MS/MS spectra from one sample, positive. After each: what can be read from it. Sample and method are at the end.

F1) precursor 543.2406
m/z 86.0601, h 7, assignment C4H8NO+
m/z 124.0401, h 7
m/z 127.0853, h 27, assignment C6H11N2O+
m/z 131.0822, h 10
m/z 141.1059, h 7
m/z 143.0814, h 25, assignment C6H11N2O2+
m/z 155.0833, h 15
m/z 169.0951, h 11, assignment C6H11N5O+•
m/z 171.0761, h 44, assignment C7H11N2O3+
m/z 172.0775, h 11
m/z 173.0930, h 12
m/z 185.0965, h 10, assignment C13H13O+
m/z 186.1261, h 9
m/z 187.1094, h 100, assignment C11H13N3+•
m/z 188.1139, h 19
m/z 226.1191, h 22, assignment C12H18O4+•
m/z 244.0977, h 8
m/z 244.1304, h 33
m/z 245.1217, h 7
m/z 246.1308, h 9
m/z 268.1306, h 10
m/z 270.1111, h 11, assignment C16H16NO3+
m/z 283.1937, h 8
m/z 284.1314, h 7
m/z 285.1509, h 9, assignment C7H21N6O6+
m/z 286.1433, h 17, assignment C17H20NO3+
m/z 318.1325, h 16, assignment C17H20NO5+
m/z 357.1772, h 97
m/z 358.1852, h 15
m/z 368.1383, h 7
m/z 370.1353, h 8, assignment C14H20N5O7+ (C8H15NO3 lost)
m/z 380.0171, h 7
m/z 390.1077, h 8
m/z 414.1320, h 7
m/z 415.1789, h 13
m/z 416.1882, h 7
Interpretation: Likely formula C22H34N6O10 ([M+H]+, ion C22H35N6O10+). A better scan would help confirm this. Eluted at 63 s.

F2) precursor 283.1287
m/z 84.0806, h 27, assignment C5H10N+ (C8H9NO5 lost)
m/z 86.0598, h 19, assignment C4H8NO+ (C9H11NO4 lost)
m/z 87.0556, h 17, assignment C3H7N2O+ (C10H12O4 lost)
m/z 97.0397, h 13, assignment C4H5N2O+ (C9H14O4 lost)
m/z 101.0710, h 13, assignment C4H9N2O+ (C9H10O4 lost)
m/z 112.0461, h 12
m/z 112.0844, h 24
m/z 113.0728, h 14
m/z 119.0485, h 41, assignment C8H7O+ (C5H12N2O4 lost)
m/z 120.0799, h 32, assignment C8H10N+ (C5H9NO5 lost)
m/z 123.0455, h 49
m/z 124.0405, h 13
m/z 124.0790, h 14
m/z 136.0762, h 100, assignment C8H10NO+ (C5H9NO4 lost)
m/z 138.0522, h 17
m/z 139.0900, h 20
m/z 143.0767, h 15
m/z 145.0786, h 18
m/z 147.0430, h 15, assignment C9H7O2+ (C4H12N2O3 lost)
m/z 152.0557, h 56, assignment C4H10NO5+ (C9H9N lost)
m/z 153.1059, h 18
m/z 154.0732, h 13, assignment C7H10N2O2+•
m/z 160.0764, h 18
m/z 165.0542, h 54, assignment C9H9O3+ (C4H10N2O2 lost)
m/z 169.1349, h 39
m/z 170.0582, h 13
m/z 175.0880, h 21
m/z 182.0785, h 34
m/z 188.0646, h 14
m/z 205.0184, h 12
m/z 206.0693, h 13
m/z 221.1486, h 15
m/z 222.0885, h 23, assignment C12H14O4+•
m/z 238.1616, h 18
m/z 239.0720, h 13
m/z 266.1617, h 16
Interpretation: Likely formula C13H18N2O5 ([M+H]+, ion C13H19N2O5+). Class: Carboxylic acids and derivatives. A better scan would help confirm this. Eluted at 63 s.
Candidates for C13H18N2O5 [M+H]+, with the chance of each: Thr-Tyr, CC(O)C(N)C(=O)NC(Cc1ccc(O)cc1)C(=O)O 17%; not listed 83%

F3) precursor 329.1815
m/z 85.0829, h 14
m/z 86.0974, h 18
m/z 96.9962, h 11
m/z 102.0549, h 17, assignment C4H8NO2+
m/z 110.0739, h 27
m/z 111.0875, h 11
m/z 116.0707, h 12, assignment C5H10NO2+
m/z 117.0905, h 12, assignment C6H13O2+
m/z 127.0862, h 96, assignment C6H11N2O+
m/z 128.0864, h 25
m/z 134.0603, h 12, assignment C8H8NO+ (C6H17N3O4 lost)
m/z 136.0574, h 11
m/z 137.9138, h 11
m/z 148.1114, h 14, assignment C10H14N+ (C4H11N3O5 lost)
m/z 150.1183, h 11
m/z 152.0807, h 24, assignment C7H10N3O+ (C7H15NO4 lost)
m/z 155.0817, h 100, assignment C7H11N2O2+ (C7H14N2O3 lost)
m/z 162.0672, h 12, assignment C10H10O2+•
m/z 169.1352, h 11
m/z 171.0763, h 18, assignment C7H11N2O3+ (C7H14N2O2 lost)
m/z 178.0952, h 14
m/z 179.1023, h 13, assignment C6H15N2O4+ (C8H10N2O lost)
m/z 191.1196, h 14
m/z 197.1050, h 20, assignment C10H15NO3+•
m/z 198.1243, h 11
m/z 203.0573, h 11, assignment C11H9NO3+•
m/z 207.1244, h 13, assignment C12H17NO2+•
m/z 214.0678, h 12
m/z 239.0897, h 12, assignment C12H15O5+ (C2H10N4 lost)
m/z 240.1368, h 11, assignment C14H16N4+•
m/z 250.1191, h 11
m/z 260.1716, h 11
m/z 267.0897, h 12
m/z 272.1704, h 15
m/z 283.0480, h 12
m/z 311.0955, h 12
Interpretation: Best ion formula, uncertain: C14H25N4O5+. A better scan would help confirm this. Eluted at 63 s.

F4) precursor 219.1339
m/z 76.0396, h 8, assignment C2H6NO2+ (C7H13NO2 lost)
m/z 81.0453, h 7, assignment C4H5N2+ (C5H14O4 lost)
m/z 83.0579, h 6
m/z 84.0812, h 23, assignment C5H10N+ (C4H9NO4 lost)
m/z 85.0517, h 15
m/z 86.0953, h 100, assignment C5H12N+ (C4H7NO4 lost)
m/z 87.0914, h 6, assignment C4H11N2+ (C5H8O4 lost)
m/z 88.0388, h 13, assignment C3H6NO2+ (C6H13NO2 lost)
m/z 98.0989, h 10
m/z 108.0393, h 11
m/z 109.0780, h 6
m/z 110.0744, h 9
m/z 114.0918, h 6, assignment C6H12NO+ (C3H7NO3 lost)
m/z 116.0696, h 7, assignment C5H10NO2+ (C4H9NO2 lost)
m/z 122.0683, h 7
m/z 123.0744, h 6
m/z 128.1061, h 7, assignment C7H14NO+ (C2H5NO3 lost)
m/z 129.1011, h 6, assignment C6H13N2O+ (C3H6O3 lost)
m/z 131.0566, h 7
m/z 132.1005, h 23, assignment C6H14NO2+ (C3H5NO2 lost)
m/z 139.0826, h 7
m/z 144.9778, h 6
m/z 154.0637, h 8
m/z 154.1245, h 6
m/z 157.1057, h 8
m/z 163.0187, h 8
m/z 172.0349, h 9
m/z 172.0940, h 7
m/z 172.1296, h 6
m/z 173.1318, h 19
m/z 175.1116, h 10
m/z 193.9507, h 8
m/z 199.0412, h 8
m/z 199.9476, h 7
m/z 202.0229, h 9
m/z 217.1948, h 8
Interpretation: Likely formula C9H18N2O4 ([M+H]+, ion C9H19N2O4+). Class: Carboxylic acids and derivatives. Eluted at 65 s.

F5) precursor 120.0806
m/z 77.0374, h 37, assignment C6H5+ (C2H5N lost)
m/z 79.0538, h 2
m/z 81.0327, h 4
m/z 91.0532, h 26, assignment C7H7+ (CH3N lost)
m/z 92.0547, h 3
m/z 93.0550, h 4
m/z 93.0698, h 9, assignment C7H9+ (HCN lost)
m/z 95.0500, h 5
m/z 96.0507, h 2
m/z 103.0530, h 100, assignment C8H7+ (NH3 lost)
m/z 104.0576, h 11
m/z 105.0444, h 7
m/z 118.0654, h 3
m/z 120.0810, h 20, assignment C8H10N+ precursor
Interpretation: Ion formula C8H10N+; adduct and structure open. A better scan would help confirm this. Eluted at 65 s.

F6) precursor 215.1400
m/z 81.0362, h 13
m/z 83.0596, h 10, assignment C4H7N2+ (C6H12O3 lost)
m/z 86.0966, h 23, assignment C5H12N+ (C5H7NO3 lost)
m/z 94.0540, h 10
m/z 99.0920, h 11, assignment C5H11N2+ (C5H8O3 lost)
m/z 102.0568, h 20
m/z 107.9489, h 7
m/z 110.0727, h 9
m/z 111.0448, h 8
m/z 114.0539, h 8, assignment C5H8NO2+ (C5H11NO lost)
m/z 116.0706, h 100, assignment C5H10NO2+ (C5H9NO lost)
m/z 116.1054, h 9
m/z 117.0665, h 13
m/z 123.1140, h 8
m/z 125.0719, h 13
m/z 131.9265, h 7
m/z 136.0861, h 10
m/z 138.1026, h 19
m/z 142.0657, h 9
m/z 149.9897, h 12
m/z 151.0837, h 10
m/z 152.0665, h 8
m/z 168.0092, h 9
m/z 169.0633, h 22
m/z 175.0620, h 10
m/z 176.0305, h 10
m/z 177.1007, h 8
m/z 178.1292, h 8
m/z 180.0987, h 8
m/z 182.0927, h 12, assignment C10H14O3+•
m/z 184.9326, h 9
m/z 186.1021, h 8
m/z 187.1214, h 8
m/z 197.0900, h 9
m/z 198.0948, h 10
m/z 213.1370, h 11
Interpretation: Likely formula C10H18N2O3 ([M+H]+, ion C10H19N2O3+). A better scan would help confirm this. Eluted at 65 s.

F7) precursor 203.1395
m/z 81.0682, h 6
m/z 83.0602, h 5, assignment C4H7N2+ (C5H12O3 lost)
m/z 84.0769, h 4
m/z 86.0956, h 100, assignment C5H12N+ (C4H7NO3 lost)
m/z 89.9367, h 4
m/z 91.0171, h 9
m/z 98.0250, h 9
m/z 98.1001, h 8
m/z 107.0492, h 6, assignment C7H7O+ (C2H12N2O2 lost)
m/z 108.0811, h 7, assignment C7H10N+ (C2H9NO3 lost)
m/z 112.0858, h 8
m/z 120.0805, h 11, assignment C8H10N+ (CH9NO3 lost)
m/z 123.0467, h 5
m/z 126.9682, h 4
m/z 129.0142, h 9
m/z 132.1021, h 14, assignment C6H14NO2+ (C3H5NO lost)
m/z 134.0725, h 6
m/z 140.9499, h 7
m/z 146.0961, h 6
m/z 147.0511, h 6
m/z 154.0230, h 5
m/z 156.0407, h 7
m/z 158.1160, h 5
m/z 159.0546, h 6
m/z 171.0645, h 5
m/z 175.1269, h 10
m/z 178.9733, h 4
m/z 191.0920, h 7
Interpretation: Likely formula C9H18N2O3 ([M+H]+, ion C9H19N2O3+). Class: Carboxylic acids and derivatives. A better scan would help confirm this. Eluted at 68 s.
Candidates for C9H18N2O3 [M+H]+, with the chance of each: Ala-Ile, CCC(C)C(NC(=O)C(C)N)C(=O)O 4%; Leu-ala, CC(C)CC(N)C(=O)NC(C)C(=O)O 4%; Ala-Leu, CC(C)CC(NC(=O)C(C)N)C(=O)O 3%; not listed 89%

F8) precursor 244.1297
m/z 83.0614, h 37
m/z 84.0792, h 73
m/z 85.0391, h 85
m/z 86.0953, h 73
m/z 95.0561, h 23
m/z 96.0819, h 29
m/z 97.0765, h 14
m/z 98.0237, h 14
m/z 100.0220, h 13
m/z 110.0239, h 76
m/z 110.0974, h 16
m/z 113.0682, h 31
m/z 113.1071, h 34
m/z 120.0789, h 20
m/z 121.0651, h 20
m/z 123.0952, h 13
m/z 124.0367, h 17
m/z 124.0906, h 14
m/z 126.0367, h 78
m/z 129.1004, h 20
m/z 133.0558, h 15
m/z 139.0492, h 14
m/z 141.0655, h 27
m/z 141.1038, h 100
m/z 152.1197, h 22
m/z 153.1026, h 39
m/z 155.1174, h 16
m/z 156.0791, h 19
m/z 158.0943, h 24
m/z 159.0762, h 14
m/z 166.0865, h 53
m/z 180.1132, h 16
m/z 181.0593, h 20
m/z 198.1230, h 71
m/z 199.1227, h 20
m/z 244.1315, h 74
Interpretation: Neutral losses: CH2O2 to 198.1230, CH2O2 + H2O to 180.1132. Small ions: 159.0762 C6H11N2O3+, 155.1174 C8H15N2O+, 141.0655 C6H9N2O2+, 139.0492 C6H7N2O2+, 113.1071 C6H13N2+, 98.0237 C4H4NO2+, 85.0391 C3H5N2O+. Formula: undetermined. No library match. Eluted at 69 s.

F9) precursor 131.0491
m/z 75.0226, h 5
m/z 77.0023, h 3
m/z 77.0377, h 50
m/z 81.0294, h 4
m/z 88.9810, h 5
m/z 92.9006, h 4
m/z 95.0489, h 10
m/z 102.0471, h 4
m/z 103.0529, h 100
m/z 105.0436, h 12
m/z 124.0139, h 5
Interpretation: Ion formula C9H7O+; adduct and structure open. A better scan would help confirm this. Eluted at 71 s.

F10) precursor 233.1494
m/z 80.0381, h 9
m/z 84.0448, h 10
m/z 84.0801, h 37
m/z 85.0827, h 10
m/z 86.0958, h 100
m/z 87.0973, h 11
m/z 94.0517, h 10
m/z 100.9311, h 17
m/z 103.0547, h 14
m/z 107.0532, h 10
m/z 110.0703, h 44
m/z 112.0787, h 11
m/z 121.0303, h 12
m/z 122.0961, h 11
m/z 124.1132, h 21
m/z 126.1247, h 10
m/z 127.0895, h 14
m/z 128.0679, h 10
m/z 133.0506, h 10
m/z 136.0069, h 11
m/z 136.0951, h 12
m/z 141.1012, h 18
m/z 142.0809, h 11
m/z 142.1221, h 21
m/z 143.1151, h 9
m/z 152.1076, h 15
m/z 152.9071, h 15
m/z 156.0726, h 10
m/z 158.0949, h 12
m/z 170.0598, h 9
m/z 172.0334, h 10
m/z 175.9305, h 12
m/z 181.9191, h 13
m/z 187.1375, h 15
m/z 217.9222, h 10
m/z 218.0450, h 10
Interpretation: Likely formula C10H20N2O4 ([M+H]+, ion C10H21N2O4+). Eluted at 72 s.

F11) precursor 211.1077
m/z 84.0797, h 12, assignment C5H10N+ (C5H5NO3 lost)
m/z 84.9607, h 27
m/z 86.0573, h 20
m/z 91.0531, h 37, assignment C7H7+ (C3H8N2O3 lost)
m/z 93.0691, h 31, assignment C7H9+ (C3H6N2O3 lost)
m/z 95.0680, h 6
m/z 96.0409, h 6
m/z 98.0074, h 6
m/z 98.0595, h 22, assignment C5H8NO+ (C5H7NO2 lost)
m/z 102.9768, h 9
m/z 103.0534, h 21, assignment C8H7+ (C2H8N2O3 lost)
m/z 106.0687, h 6
m/z 114.0554, h 18, assignment C5H8NO2+ (C5H7NO lost)
m/z 121.0642, h 100, assignment C8H9O+ (C2H6N2O2 lost)
m/z 122.0710, h 12
m/z 123.0903, h 6
m/z 130.0596, h 6
m/z 137.0730, h 6
m/z 138.1276, h 6
m/z 147.1115, h 7
m/z 149.0459, h 6
m/z 151.0426, h 6
m/z 152.0706, h 7, assignment C8H10NO2+ (C2H5NO lost)
m/z 152.9035, h 6
m/z 158.0900, h 7
m/z 159.9753, h 10
m/z 163.1227, h 6
m/z 168.9272, h 6
m/z 172.9914, h 7
m/z 173.0171, h 6
m/z 182.9128, h 6
m/z 185.1086, h 11
m/z 188.9269, h 6
m/z 198.0778, h 7
m/z 209.1256, h 7
m/z 211.1074, h 32, assignment C10H15N2O3+ precursor
Interpretation: Likely formula C10H14N2O3 ([M+H]+, ion C10H15N2O3+). Eluted at 72 s.

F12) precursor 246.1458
m/z 82.0289, h 12, assignment C4H4NO+ (C6H16N2O3 lost)
m/z 84.0429, h 16
m/z 84.0822, h 21
m/z 85.0378, h 28
m/z 86.0582, h 9
m/z 86.0949, h 27
m/z 87.0536, h 14
m/z 97.0715, h 9
m/z 98.0216, h 29
m/z 110.0232, h 96, assignment C5H4NO2+ (C5H16N2O2 lost)
m/z 112.0892, h 13
m/z 113.1076, h 75, assignment C6H13N2+ (C4H7NO4 lost)
m/z 115.0889, h 13
m/z 116.0732, h 9
m/z 120.0532, h 10
m/z 124.0392, h 17, assignment C6H6NO2+ (C4H14N2O2 lost)
m/z 129.1007, h 14
m/z 131.0047, h 10
m/z 141.0650, h 11, assignment C6H9N2O2+ (C4H11NO2 lost)
m/z 141.1015, h 94, assignment C7H13N2O+ (C3H7NO3 lost)
m/z 152.1182, h 27, assignment C8H14N3+ (C2H6O4 lost)
m/z 153.1123, h 15
m/z 155.1154, h 10
m/z 156.1028, h 11
m/z 158.0937, h 13
m/z 159.0748, h 10
m/z 163.9888, h 10
m/z 165.0889, h 11, assignment C8H11N3O+•
m/z 166.0860, h 100, assignment C9H12NO2+ (CH8N2O2 lost)
m/z 181.0977, h 17
m/z 187.1090, h 9
m/z 198.1226, h 77, assignment C9H16N3O2+ (CH4O2 lost)
m/z 200.1263, h 10
m/z 212.0954, h 12
m/z 226.1213, h 14
m/z 244.1314, h 41
Interpretation: [M+H]+ of C10H19N3O4; a weak lead is Asn-Leu, CC(C)CC(NC(=O)C(N)CC(N)=O)C(=O)O or something close to it. Class: Carboxylic acids and derivatives. Eluted at 74 s.
Candidates for C10H19N3O4 [M+H]+, with the chance of each: Asn-Leu, CC(C)CC(NC(=O)C(N)CC(N)=O)C(=O)O 41%; Asparaginyl-Isoleucine, CCC(C)C(NC(=O)C(N)CC(N)=O)C(=O)O 3%; not listed 56%

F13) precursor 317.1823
m/z 75.0594, h 7
m/z 84.0436, h 21, assignment C4H6NO+
m/z 84.0804, h 16, assignment C5H10N+
m/z 86.0572, h 12
m/z 86.0958, h 95, assignment C5H12N+
m/z 87.0607, h 8
m/z 97.0316, h 8
m/z 110.0690, h 10
m/z 116.0709, h 9, assignment C5H10NO2+
m/z 119.0136, h 12
m/z 124.0383, h 12, assignment C6H6NO2+ (C7H19N3O3 lost)
m/z 130.0501, h 7, assignment C5H8NO3+ (C8H17N3O2 lost)
m/z 141.0727, h 7
m/z 141.1115, h 9
m/z 143.0884, h 7
m/z 143.1181, h 100, assignment C7H15N2O+ (C6H10N2O4 lost)
m/z 145.0653, h 11, assignment C10H9O+ (C3H16N4O4 lost)
m/z 147.0743, h 10
m/z 158.0945, h 8
m/z 159.1196, h 9
m/z 163.9894, h 7
m/z 171.1126, h 27, assignment C8H15N2O2+ (C5H10N2O3 lost)
m/z 176.0758, h 7
m/z 183.1193, h 7
m/z 193.0932, h 7, assignment C5H13N4O4+ (C8H12O lost)
m/z 200.1445, h 7
m/z 207.9102, h 8
m/z 210.0758, h 7, assignment C10H12NO4+ (C3H13N3O lost)
m/z 210.1022, h 7
m/z 214.1244, h 10
m/z 215.0285, h 10
m/z 216.1057, h 6
m/z 217.1195, h 10
m/z 228.0357, h 19
m/z 282.1518, h 7
m/z 290.1482, h 11
Interpretation: Best ion formula, uncertain: C13H25N4O5+. Eluted at 74 s.
Candidates for C13H24N4O5 [M+H]+, with the chance of each: Gly-Leu-Gln, CC(C)CC(NC(=O)CN)C(=O)NC(CCC(N)=O)C(=O)O 7%; Gly-Ile-Gln, CCC(C)C(NC(=O)CN)C(=O)NC(CCC(N)=O)C(=O)O 6%; CCC(C)C(NC(=O)CN)C(=O)NCC(=O)NC(C)C(=O)O (in silico) 3%; not listed 84%

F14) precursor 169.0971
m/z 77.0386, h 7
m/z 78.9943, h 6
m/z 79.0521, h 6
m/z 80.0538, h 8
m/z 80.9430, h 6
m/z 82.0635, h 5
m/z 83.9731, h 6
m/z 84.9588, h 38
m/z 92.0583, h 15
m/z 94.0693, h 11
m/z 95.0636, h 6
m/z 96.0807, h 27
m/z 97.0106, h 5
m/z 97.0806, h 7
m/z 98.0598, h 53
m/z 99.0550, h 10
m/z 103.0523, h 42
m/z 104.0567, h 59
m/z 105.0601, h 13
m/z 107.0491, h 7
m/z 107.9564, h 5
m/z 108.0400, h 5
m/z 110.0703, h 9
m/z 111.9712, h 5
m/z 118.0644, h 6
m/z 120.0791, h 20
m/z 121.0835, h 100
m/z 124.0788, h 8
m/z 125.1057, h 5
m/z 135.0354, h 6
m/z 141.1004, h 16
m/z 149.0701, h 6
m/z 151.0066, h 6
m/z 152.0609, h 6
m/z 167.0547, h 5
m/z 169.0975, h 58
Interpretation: Best ion formula, uncertain: C8H13N2O2+. Eluted at 75 s.

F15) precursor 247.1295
m/z 80.0114, h 11
m/z 86.0957, h 79, assignment C5H12N+ (C5H7NO5 lost)
m/z 87.0544, h 20, assignment C3H7N2O+ (C7H12O4 lost)
m/z 87.0985, h 18
m/z 88.0386, h 46, assignment C3H6NO2+ (C7H13NO3 lost)
m/z 96.0838, h 11
m/z 99.0174, h 11
m/z 104.0494, h 19, assignment C7H6N+ (C3H13NO5 lost)
m/z 109.0366, h 11
m/z 110.0222, h 64
m/z 113.0244, h 12
m/z 113.1062, h 43, assignment C6H13N2+ (C4H6O5 lost)
m/z 124.0450, h 10
m/z 129.1040, h 13
m/z 132.1020, h 33, assignment C6H14NO2+ (C4H5NO3 lost)
m/z 138.0885, h 11
m/z 140.1075, h 10, assignment C8H14NO+ (C2H5NO4 lost)
m/z 141.1026, h 100, assignment C7H13N2O+ (C3H6O4 lost)
m/z 142.0726, h 10
m/z 142.1071, h 19
m/z 143.1147, h 12
m/z 152.0808, h 10
m/z 157.1165, h 13
m/z 166.0840, h 68
m/z 167.0901, h 16
m/z 169.1005, h 10
m/z 172.0872, h 12
m/z 175.0415, h 10
m/z 180.1495, h 12
m/z 187.1097, h 17
m/z 199.1243, h 15
m/z 201.1178, h 22
m/z 212.0922, h 19
m/z 213.0915, h 15
m/z 234.1284, h 12
m/z 245.1334, h 15
Interpretation: [M+H]+ of C10H18N2O5; a weak lead is aspartylleucine, CC(C)CC(NC(=O)C(N)CC(=O)O)C(=O)O or something close to it. Class: Carboxylic acids and derivatives. Eluted at 76 s.
Candidates for C10H18N2O5 [M+H]+, with the chance of each: aspartylleucine, CC(C)CC(NC(=O)C(N)CC(=O)O)C(=O)O 21%; Asp-Ile, CCC(C)C(NC(=O)C(N)CC(=O)O)C(=O)O 11%; 2-[(2-amino-3-carboxypropanoyl)amino]hexanoic acid, CCCCC(NC(=O)C(N)CC(=O)O)C(=O)O 5%; not listed 63%

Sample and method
Sample origin: Mobiluncus mulieris
Mass spectrometer: maXis
Time: 72 h anaerobic incubation
Medium: fecal culture medium with bile salts
Strain: Mobiluncus mulieris UPII 28_I
Extract: methanol
Method: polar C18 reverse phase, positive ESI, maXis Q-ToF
Material: bacterial culture
Title: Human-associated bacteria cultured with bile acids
Tags: bacteria, cultures, bile acids, anaerobes, LC-MS/MS, metabolomics
